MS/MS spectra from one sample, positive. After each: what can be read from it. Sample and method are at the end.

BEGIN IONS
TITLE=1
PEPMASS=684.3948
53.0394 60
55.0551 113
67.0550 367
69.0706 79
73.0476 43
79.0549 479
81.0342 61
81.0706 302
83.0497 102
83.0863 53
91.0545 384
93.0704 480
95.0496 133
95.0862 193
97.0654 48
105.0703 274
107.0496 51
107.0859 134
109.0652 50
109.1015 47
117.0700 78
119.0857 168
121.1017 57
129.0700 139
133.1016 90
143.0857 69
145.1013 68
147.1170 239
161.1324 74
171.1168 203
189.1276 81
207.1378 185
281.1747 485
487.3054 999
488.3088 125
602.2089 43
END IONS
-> Likely formula C35H54O12 ([M+NH4]+, ion C35H58NO12+). Confidence 0.76. Collision energy 27.5.
Assigned peaks: 487.3054 = C29H43O6+ | 281.1747 = C16H25O4+ | 207.1378 = C13H19O2+ | 189.1276 = C13H17O+ | 171.1168 = C13H15+ | 161.1324 = C12H17+ | 147.1170 = C11H15+ | 145.1013 = C11H13+ | 143.0857 = C11H11+ | 133.1016 = C10H13+ | 129.0700 = C10H9+ | 121.1017 = C9H13+ | 119.0857 = C9H11+ | 117.0700 = C9H9+ | 109.1015 = C8H13+ | 109.0652 = C7H9O+ | 107.0859 = C8H11+ | 107.0496 = C7H7O+ | 105.0703 = C8H9+ | 97.0654 = C6H9O+ | 95.0862 = C7H11+ | 95.0496 = C6H7O+ | 93.0704 = C7H9+ | 91.0545 = C7H7+ | 83.0863 = C6H11+ | 83.0497 = C5H7O+ | 81.0706 = C6H9+ | 81.0342 = C5H5O+ | 79.0549 = C6H7+ | 69.0706 = C5H9+ | 67.0550 = C5H7+ | 55.0551 = C4H7+ | 53.0394 = C4H5+

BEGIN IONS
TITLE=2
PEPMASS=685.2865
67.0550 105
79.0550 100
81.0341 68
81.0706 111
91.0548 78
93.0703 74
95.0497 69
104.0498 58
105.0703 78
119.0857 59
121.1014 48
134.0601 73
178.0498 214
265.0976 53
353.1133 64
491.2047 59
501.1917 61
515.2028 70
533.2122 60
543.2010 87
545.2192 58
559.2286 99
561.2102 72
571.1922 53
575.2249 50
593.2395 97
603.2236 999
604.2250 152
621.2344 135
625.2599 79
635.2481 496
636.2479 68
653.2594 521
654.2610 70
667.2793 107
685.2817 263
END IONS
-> Small ions: 119.0857 C9H11+, 105.0703 C8H9+, 104.0498 C7H6N+, 95.0497 C6H7O+, 93.0703 C7H9+, 91.0548 C7H7+, 81.0706 C6H9+, 81.0341 C5H5O+. No confident formula. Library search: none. Collision energy 27.5.

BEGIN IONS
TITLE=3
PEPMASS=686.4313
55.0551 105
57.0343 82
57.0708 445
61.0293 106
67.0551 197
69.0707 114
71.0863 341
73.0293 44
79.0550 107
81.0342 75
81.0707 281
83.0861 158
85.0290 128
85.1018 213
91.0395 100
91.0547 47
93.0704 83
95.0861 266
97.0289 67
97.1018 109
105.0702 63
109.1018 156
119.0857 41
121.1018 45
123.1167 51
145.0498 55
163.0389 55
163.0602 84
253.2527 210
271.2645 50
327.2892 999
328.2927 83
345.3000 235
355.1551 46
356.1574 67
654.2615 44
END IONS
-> Best ion formula, uncertain: C32H64NO14+. Collision energy 27.5.
Assigned peaks: 355.1551 = C21H23O5+ | 345.3000 = C20H41O4+ | 327.2892 = C20H39O3+ | 271.2645 = C17H35O2+ | 253.2527 = C17H33O+ | 163.0602 = C6H11O5+ | 163.0389 = C9H7O3+ | 145.0498 = C6H9O4+ | 123.1167 = C9H15+ | 121.1018 = C9H13+ | 119.0857 = C9H11+ | 109.1018 = C8H13+ | 105.0702 = C8H9+ | 97.1018 = C7H13+ | 97.0289 = C5H5O2+ | 95.0861 = C7H11+ | 93.0704 = C7H9+ | 91.0547 = C7H7+ | 91.0395 = C3H7O3+ | 85.1018 = C6H13+ | 85.0290 = C4H5O2+ | 83.0861 = C6H11+ | 81.0707 = C6H9+ | 81.0342 = C5H5O+ | 79.0550 = C6H7+ | 73.0293 = C3H5O2+ | 71.0863 = C5H11+ | 69.0707 = C5H9+ | 67.0551 = C5H7+ | 61.0293 = C2H5O2+ | 57.0708 = C4H9+ | 57.0343 = C3H5O+ | 55.0551 = C4H7+

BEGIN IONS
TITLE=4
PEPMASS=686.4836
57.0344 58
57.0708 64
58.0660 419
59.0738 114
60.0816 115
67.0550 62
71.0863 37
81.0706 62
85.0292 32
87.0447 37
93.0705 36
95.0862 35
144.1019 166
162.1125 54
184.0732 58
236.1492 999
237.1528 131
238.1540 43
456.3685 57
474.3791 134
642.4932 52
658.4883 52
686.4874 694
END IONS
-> Best ion formula, uncertain: C37H68NO10+. Confidence 0.58. Collision energy 27.5.
Assigned peaks: 686.4874 = precursor | 658.4883 = C36H68NO9+ (CO lost) | 474.3791 = C26H52NO6+ | 456.3685 = C26H50NO5+ | 236.1492 = C10H22NO5+ | 162.1125 = C7H16NO3+ | 144.1019 = C7H14NO2+ | 81.0706 = C6H9+ | 67.0550 = C5H7+ | 60.0816 = C3H10N+ | 58.0660 = C3H8N+ | 57.0708 = C4H9+ | 57.0344 = C3H5O+

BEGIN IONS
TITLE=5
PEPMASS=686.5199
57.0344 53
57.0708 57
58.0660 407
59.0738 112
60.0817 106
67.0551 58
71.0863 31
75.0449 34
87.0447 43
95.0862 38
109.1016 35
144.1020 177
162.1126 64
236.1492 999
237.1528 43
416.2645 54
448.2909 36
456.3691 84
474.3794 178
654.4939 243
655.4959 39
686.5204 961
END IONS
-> Precursor loses CH4O to 654.4939. Small ions: 162.1126 C7H16NO3+, 144.1020 C7H14NO2+. No confident formula. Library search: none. Collision energy 27.5.

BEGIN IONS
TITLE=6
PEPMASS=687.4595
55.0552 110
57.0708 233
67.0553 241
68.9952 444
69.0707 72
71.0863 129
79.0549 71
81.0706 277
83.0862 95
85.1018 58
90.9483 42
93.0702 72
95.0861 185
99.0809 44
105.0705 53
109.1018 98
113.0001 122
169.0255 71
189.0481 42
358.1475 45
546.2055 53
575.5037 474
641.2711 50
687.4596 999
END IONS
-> Small ions: 109.1018 C8H13+, 105.0705 C8H9+, 99.0809 C6H11O+, 95.0861 C7H11+, 93.0702 C7H9+, 85.1018 C6H13+, 83.0862 C6H11+, 81.0706 C6H9+, 79.0549 C6H7+. No confident formula. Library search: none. Collision energy 27.5.

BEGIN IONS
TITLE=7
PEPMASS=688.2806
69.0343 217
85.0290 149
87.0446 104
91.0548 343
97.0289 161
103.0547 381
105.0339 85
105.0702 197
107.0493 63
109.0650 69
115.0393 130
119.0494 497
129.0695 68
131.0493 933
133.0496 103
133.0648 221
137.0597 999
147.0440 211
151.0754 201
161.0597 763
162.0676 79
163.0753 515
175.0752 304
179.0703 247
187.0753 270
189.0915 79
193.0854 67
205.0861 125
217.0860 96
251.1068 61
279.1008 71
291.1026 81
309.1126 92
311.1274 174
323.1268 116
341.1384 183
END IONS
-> [M+NH4]+ of C31H42O16; a weak lead is COc1cc(C(O)C(CO)Oc2ccc(C=CCOC3OC(COC4OCC(O)(CO)C4O)C(O)C(O)C3O)cc2OC)ccc1O or something close to it. Confidence 0.51. Collision energy 27.5.
Assigned peaks: 341.1384 = C20H21O5+ | 309.1126 = C19H17O4+ | 291.1026 = C19H15O3+ | 251.1068 = C17H15O2+ | 217.0860 = C13H13O3+ | 205.0861 = C12H13O3+ | 189.0915 = C12H13O2+ | 187.0753 = C12H11O2+ | 179.0703 = C10H11O3+ | 175.0752 = C11H11O2+ | 163.0753 = C10H11O2+ | 161.0597 = C10H9O2+ | 151.0754 = C9H11O2+ | 147.0440 = C9H7O2+ | 137.0597 = C8H9O2+ | 133.0648 = C9H9O+ | 133.0496 = C5H9O4+ | 131.0493 = C9H7O+ | 129.0695 = C10H9+ | 119.0494 = C8H7O+ | 115.0393 = C5H7O3+ | 109.0650 = C7H9O+ | 107.0493 = C7H7O+ | 105.0702 = C8H9+ | 105.0339 = C7H5O+ | 103.0547 = C8H7+ | 97.0289 = C5H5O2+ | 91.0548 = C7H7+ | 87.0446 = C4H7O2+ | 85.0290 = C4H5O2+ | 69.0343 = C4H5O+

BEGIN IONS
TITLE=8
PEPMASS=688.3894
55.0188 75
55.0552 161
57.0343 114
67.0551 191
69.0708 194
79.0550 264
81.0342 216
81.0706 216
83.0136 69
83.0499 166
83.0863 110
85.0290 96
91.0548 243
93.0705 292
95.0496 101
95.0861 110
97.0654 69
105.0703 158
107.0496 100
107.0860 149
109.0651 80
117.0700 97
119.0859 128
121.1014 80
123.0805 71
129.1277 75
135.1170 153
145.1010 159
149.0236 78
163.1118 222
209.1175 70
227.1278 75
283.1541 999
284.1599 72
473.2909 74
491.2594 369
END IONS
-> Best ion formula, uncertain: C34H58NO13+. Confidence 0.60. Collision energy 27.5.
Assigned peaks: 283.1541 = C15H23O5+ | 227.1278 = C12H19O4+ | 209.1175 = C12H17O3+ | 163.1118 = C11H15O+ | 149.0236 = C8H5O3+ | 145.1010 = C11H13+ | 135.1170 = C10H15+ | 129.1277 = C8H17O+ | 123.0805 = C8H11O+ | 121.1014 = C9H13+ | 119.0859 = C9H11+ | 117.0700 = C9H9+ | 109.0651 = C7H9O+ | 107.0860 = C8H11+ | 107.0496 = C7H7O+ | 105.0703 = C8H9+ | 97.0654 = C6H9O+ | 95.0861 = C7H11+ | 95.0496 = C6H7O+ | 93.0705 = C7H9+ | 91.0548 = C7H7+ | 85.0290 = C4H5O2+ | 83.0863 = C6H11+ | 83.0499 = C5H7O+ | 83.0136 = C4H3O2+ | 81.0706 = C6H9+ | 81.0342 = C5H5O+ | 79.0550 = C6H7+ | 69.0708 = C5H9+ | 67.0551 = C5H7+ | 57.0343 = C3H5O+ | 55.0552 = C4H7+ | 55.0188 = C3H3O+

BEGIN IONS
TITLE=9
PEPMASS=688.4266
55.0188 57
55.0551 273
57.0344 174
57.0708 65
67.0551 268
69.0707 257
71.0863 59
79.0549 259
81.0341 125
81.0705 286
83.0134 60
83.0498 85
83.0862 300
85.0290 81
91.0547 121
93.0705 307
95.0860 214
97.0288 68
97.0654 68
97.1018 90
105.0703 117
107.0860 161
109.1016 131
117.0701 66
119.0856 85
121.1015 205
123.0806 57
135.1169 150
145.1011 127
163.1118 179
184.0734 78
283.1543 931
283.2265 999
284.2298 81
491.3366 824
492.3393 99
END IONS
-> Best ion formula, uncertain: C35H62NO12+. Confidence 0.84. Collision energy 27.5.
Assigned peaks: 491.3366 = C29H47O6+ | 283.1543 = C15H23O5+ | 163.1118 = C11H15O+ | 145.1011 = C11H13+ | 135.1169 = C10H15+ | 123.0806 = C8H11O+ | 121.1015 = C9H13+ | 119.0856 = C9H11+ | 117.0701 = C9H9+ | 109.1016 = C8H13+ | 107.0860 = C8H11+ | 105.0703 = C8H9+ | 97.1018 = C7H13+ | 97.0654 = C6H9O+ | 97.0288 = C5H5O2+ | 95.0860 = C7H11+ | 93.0705 = C7H9+ | 91.0547 = C7H7+ | 85.0290 = C4H5O2+ | 83.0862 = C6H11+ | 83.0498 = C5H7O+ | 83.0134 = C4H3O2+ | 81.0705 = C6H9+ | 81.0341 = C5H5O+ | 79.0549 = C6H7+ | 71.0863 = C5H11+ | 69.0707 = C5H9+ | 67.0551 = C5H7+ | 57.0708 = C4H9+ | 57.0344 = C3H5O+ | 55.0551 = C4H7+ | 55.0188 = C3H3O+

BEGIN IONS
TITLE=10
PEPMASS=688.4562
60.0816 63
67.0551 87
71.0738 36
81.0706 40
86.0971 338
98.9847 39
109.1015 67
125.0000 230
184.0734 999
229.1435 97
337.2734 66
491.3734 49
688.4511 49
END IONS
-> Best ion formula, uncertain: C36H67NO9P+. Confidence 0.88. Collision energy 27.5.
Assigned peaks: 688.4511 = precursor | 491.3734 = C30H51O5+ | 337.2734 = C21H37O3+ | 229.1435 = C12H21O4+ | 184.0734 = C5H15NO4P+ | 125.0000 = C2H6O4P+ | 109.1015 = C8H13+ | 86.0971 = C5H12N+ | 81.0706 = C6H9+ | 67.0551 = C5H7+ | 60.0816 = C3H10N+

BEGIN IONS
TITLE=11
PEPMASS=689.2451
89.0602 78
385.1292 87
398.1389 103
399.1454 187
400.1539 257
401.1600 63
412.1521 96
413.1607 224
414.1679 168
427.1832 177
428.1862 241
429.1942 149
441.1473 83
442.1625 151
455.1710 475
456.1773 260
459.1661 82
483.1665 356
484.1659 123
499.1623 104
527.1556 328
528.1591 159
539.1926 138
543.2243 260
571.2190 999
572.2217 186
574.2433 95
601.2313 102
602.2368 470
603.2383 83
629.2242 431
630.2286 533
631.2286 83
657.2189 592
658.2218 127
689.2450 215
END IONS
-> Precursor loses CH4O to 657.2189, C2H4O2 to 629.2242. Small ions: 89.0602 C4H9O2+. No confident formula. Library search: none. Collision energy 27.5.

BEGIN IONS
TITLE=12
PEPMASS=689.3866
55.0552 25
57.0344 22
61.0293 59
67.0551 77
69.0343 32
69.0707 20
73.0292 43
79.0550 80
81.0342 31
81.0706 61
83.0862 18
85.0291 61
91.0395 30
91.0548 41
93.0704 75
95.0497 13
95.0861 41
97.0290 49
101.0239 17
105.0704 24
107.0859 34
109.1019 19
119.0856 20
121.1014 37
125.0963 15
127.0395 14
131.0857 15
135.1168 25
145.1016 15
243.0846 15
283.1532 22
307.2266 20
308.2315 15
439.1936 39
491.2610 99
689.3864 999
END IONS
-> Small ions: 145.1016 C11H13+, 135.1168 C10H15+, 131.0857 C10H11+, 127.0395 C6H7O3+, 125.0963 C8H13O+, 121.1014 C9H13+, 119.0856 C9H11+, 109.1019 C8H13+, 107.0859 C8H11+, 105.0704 C8H9+, 101.0239 C4H5O3+, 97.0290 C5H5O2+, 95.0861 C7H11+, 95.0497 C6H7O+, 93.0704 C7H9+, 91.0548 C7H7+, 91.0395 C3H7O3+, 85.0291 C4H5O2+, 83.0862 C6H11+, 81.0706 C6H9+, 81.0342 C5H5O+, 79.0550 C6H7+, 73.0292 C3H5O2+. No confident formula. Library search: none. Collision energy 27.5.

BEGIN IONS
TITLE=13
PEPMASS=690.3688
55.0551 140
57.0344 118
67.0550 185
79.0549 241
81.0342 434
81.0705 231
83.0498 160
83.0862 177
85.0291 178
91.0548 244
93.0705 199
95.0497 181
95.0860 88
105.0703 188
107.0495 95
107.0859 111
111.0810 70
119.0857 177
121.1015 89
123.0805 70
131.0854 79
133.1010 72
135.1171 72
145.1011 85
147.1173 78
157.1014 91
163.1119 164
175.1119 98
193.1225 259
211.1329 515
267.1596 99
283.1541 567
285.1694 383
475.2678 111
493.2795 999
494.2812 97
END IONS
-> A weak lead: MGDG 24:5;O4, C33H52O14, [M+NH4]+. Confidence 0.52. Collision energy 27.5.
Assigned peaks: 493.2795 = C27H41O8+ | 285.1694 = C15H25O5+ | 283.1541 = C15H23O5+ | 267.1596 = C15H23O4+ | 211.1329 = C12H19O3+ | 193.1225 = C12H17O2+ | 175.1119 = C12H15O+ | 163.1119 = C11H15O+ | 157.1014 = C12H13+ | 147.1173 = C11H15+ | 145.1011 = C11H13+ | 135.1171 = C10H15+ | 133.1010 = C10H13+ | 131.0854 = C10H11+ | 123.0805 = C8H11O+ | 121.1015 = C9H13+ | 119.0857 = C9H11+ | 111.0810 = C7H11O+ | 107.0859 = C8H11+ | 107.0495 = C7H7O+ | 105.0703 = C8H9+ | 95.0860 = C7H11+ | 95.0497 = C6H7O+ | 93.0705 = C7H9+ | 91.0548 = C7H7+ | 85.0291 = C4H5O2+ | 83.0862 = C6H11+ | 83.0498 = C5H7O+ | 81.0705 = C6H9+ | 81.0342 = C5H5O+ | 79.0549 = C6H7+ | 67.0550 = C5H7+ | 57.0344 = C3H5O+ | 55.0551 = C4H7+

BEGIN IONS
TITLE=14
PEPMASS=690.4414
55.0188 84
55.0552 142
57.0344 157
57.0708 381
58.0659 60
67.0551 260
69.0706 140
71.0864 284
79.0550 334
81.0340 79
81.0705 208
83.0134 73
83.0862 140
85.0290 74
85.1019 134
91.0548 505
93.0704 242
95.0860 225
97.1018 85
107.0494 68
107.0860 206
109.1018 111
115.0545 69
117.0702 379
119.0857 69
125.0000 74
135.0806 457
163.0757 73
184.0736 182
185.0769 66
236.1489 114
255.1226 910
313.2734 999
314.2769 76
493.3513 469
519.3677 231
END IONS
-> Small ions: 135.0806 C9H11O+, 119.0857 C9H11+, 117.0702 C9H9+, 115.0545 C9H7+, 109.1018 C8H13+, 107.0860 C8H11+, 107.0494 C7H7O+, 97.1018 C7H13+, 95.0860 C7H11+, 93.0704 C7H9+, 91.0548 C7H7+, 85.1019 C6H13+, 85.0290 C4H5O2+, 83.0862 C6H11+, 83.0134 C4H3O2+, 81.0705 C6H9+, 81.0340 C5H5O+, 79.0550 C6H7+. No confident formula. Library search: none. Collision energy 27.5.

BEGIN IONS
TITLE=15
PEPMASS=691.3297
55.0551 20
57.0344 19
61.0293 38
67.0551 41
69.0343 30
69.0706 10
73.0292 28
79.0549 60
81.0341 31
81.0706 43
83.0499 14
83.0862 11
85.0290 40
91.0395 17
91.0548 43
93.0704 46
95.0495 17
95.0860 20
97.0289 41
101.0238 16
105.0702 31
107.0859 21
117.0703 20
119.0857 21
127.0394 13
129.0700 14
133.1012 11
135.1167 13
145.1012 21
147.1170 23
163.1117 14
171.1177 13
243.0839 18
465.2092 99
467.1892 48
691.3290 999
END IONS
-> Small ions: 171.1177 C13H15+, 163.1117 C11H15O+, 147.1170 C11H15+, 145.1012 C11H13+, 135.1167 C10H15+, 133.1012 C10H13+, 129.0700 C10H9+, 127.0394 C6H7O3+, 119.0857 C9H11+, 117.0703 C9H9+, 107.0859 C8H11+, 105.0702 C8H9+, 101.0238 C4H5O3+, 97.0289 C5H5O2+, 95.0860 C7H11+, 95.0495 C6H7O+, 93.0704 C7H9+, 91.0548 C7H7+, 91.0395 C3H7O3+, 85.0290 C4H5O2+, 83.0862 C6H11+, 83.0499 C5H7O+, 81.0706 C6H9+, 81.0341 C5H5O+, 79.0549 C6H7+, 73.0292 C3H5O2+, 69.0706 C5H9+. Tentative formulas, best first: C40H51O8S+ (81% of fragment height); C34H52NaO13+ (81% of fragment height). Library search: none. Collision energy 27.5.

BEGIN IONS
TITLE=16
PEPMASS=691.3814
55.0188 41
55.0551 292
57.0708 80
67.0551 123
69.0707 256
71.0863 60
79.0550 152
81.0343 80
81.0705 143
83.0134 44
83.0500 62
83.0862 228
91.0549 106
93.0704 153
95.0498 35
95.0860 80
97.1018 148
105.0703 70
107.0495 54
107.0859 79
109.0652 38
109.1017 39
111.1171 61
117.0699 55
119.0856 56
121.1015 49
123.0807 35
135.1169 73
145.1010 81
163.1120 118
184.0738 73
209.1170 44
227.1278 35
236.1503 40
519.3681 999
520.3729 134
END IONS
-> Small ions: 163.1120 C11H15O+, 145.1010 C11H13+, 135.1169 C10H15+, 119.0856 C9H11+, 117.0699 C9H9+, 111.1171 C8H15+, 107.0859 C8H11+, 107.0495 C7H7O+, 105.0703 C8H9+, 97.1018 C7H13+, 95.0860 C7H11+, 93.0704 C7H9+, 91.0549 C7H7+, 83.0862 C6H11+, 81.0705 C6H9+, 79.0550 C6H7+, 71.0863 C5H11+. Tentative formulas, best first: C39H56NaO9+ (74% of fragment height). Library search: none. Collision energy 27.5.

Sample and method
Organism listed for the study: Lygodium japonicum
Instrument: Q Exactive
Data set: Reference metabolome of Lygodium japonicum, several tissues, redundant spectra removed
